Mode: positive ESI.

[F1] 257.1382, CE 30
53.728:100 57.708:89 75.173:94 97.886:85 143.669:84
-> Ion formula C13H21O5+; adduct and structure open. Another ion of the same compound would help confirm this. Some main peaks are unassigned, so the spectrum may be mixed. RT 29.4 min.

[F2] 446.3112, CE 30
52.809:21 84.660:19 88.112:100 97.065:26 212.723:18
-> Ion formula probably C23H44NO7+. This scan alone may not settle the call. Confidence 0.72. The spectrum may be mixed. RT 29.4 min.
Peak assignments: 97.065 = C6H9O+; 88.112 = C5H14N+

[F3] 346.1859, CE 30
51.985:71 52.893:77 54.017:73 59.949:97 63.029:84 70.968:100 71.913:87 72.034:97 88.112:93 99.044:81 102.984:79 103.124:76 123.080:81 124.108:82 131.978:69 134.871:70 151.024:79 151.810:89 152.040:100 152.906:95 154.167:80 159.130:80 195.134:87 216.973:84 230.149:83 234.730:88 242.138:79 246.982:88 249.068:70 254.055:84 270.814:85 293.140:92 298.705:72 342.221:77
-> Ion formula probably C16H28NO7+. This scan alone may not settle the call. Some main peaks are unassigned, so the spectrum may be mixed. The spectrum may be mixed. RT 29.4 min.

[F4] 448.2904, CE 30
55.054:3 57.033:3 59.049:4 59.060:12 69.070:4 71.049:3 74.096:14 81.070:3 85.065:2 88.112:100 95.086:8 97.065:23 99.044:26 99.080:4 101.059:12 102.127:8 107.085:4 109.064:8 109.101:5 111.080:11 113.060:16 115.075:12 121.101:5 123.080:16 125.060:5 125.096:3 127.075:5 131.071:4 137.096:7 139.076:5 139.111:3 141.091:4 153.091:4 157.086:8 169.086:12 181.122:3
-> Tentative formulas, best first: C22H42NO8+ 0.70. If C22H42NO8+: fragment formulas: 169.086 C9H13O3+, 157.086 C8H13O3+, 141.091 C8H13O2+, 139.076 C8H11O2+, 137.096 C9H13O+, 127.075 C7H11O2+, 125.060 C7H9O2+, 123.080 C8H11O+, 121.101 C9H13+, 115.075 C6H11O2+, 113.060 C6H9O2+, 111.080 C7H11O+, 109.101 C8H13+, 109.064 C7H9O+, 107.085 C8H11+, 101.059 C5H9O2+, 99.044 C5H7O2+, 97.065 C6H9O+, 95.086 C7H11+. RT 29.4 min.

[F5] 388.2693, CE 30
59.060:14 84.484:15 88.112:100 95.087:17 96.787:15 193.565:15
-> Ion formula probably C20H38NO6+. This scan alone may not settle the call. Confidence 0.88. The spectrum may be mixed. RT 29.4 min.
Peak assignments: 88.112 = C5H14N+

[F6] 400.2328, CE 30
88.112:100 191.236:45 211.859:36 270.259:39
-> Ion formula probably C20H34NO7+. This scan alone may not settle the call. Some main peaks are unassigned, so the spectrum may be mixed. The spectrum may be mixed. RT 29.4 min.

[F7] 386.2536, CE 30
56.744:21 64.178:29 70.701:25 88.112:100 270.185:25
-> Ion formula probably C20H36NO6+. This scan alone may not settle the call. Confidence 0.77. The spectrum may be mixed. RT 29.4 min.
Peak assignments: 270.185 = C18H24NO+; 88.112 = C5H14N+

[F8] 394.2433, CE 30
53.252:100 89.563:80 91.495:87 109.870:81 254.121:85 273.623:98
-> Ion formula probably C18H36NO8+. Another ion of the same compound would help confirm this. Some main peaks are unassigned, so the spectrum may be mixed. RT 29.4 min.

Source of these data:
Species: Caenorhabditis elegans
MS platform: Thermo Orbitrap ID-X Tribrid
Material: whole worms (day 1 adults)
Method: positive mode lipidomics, C18
Time: day 1 adult
Medium: NGM plates with OP50, 51 mM NaCl
Genotype: wild type
Sample metadata: sample source: C.Elegans tissue
Study: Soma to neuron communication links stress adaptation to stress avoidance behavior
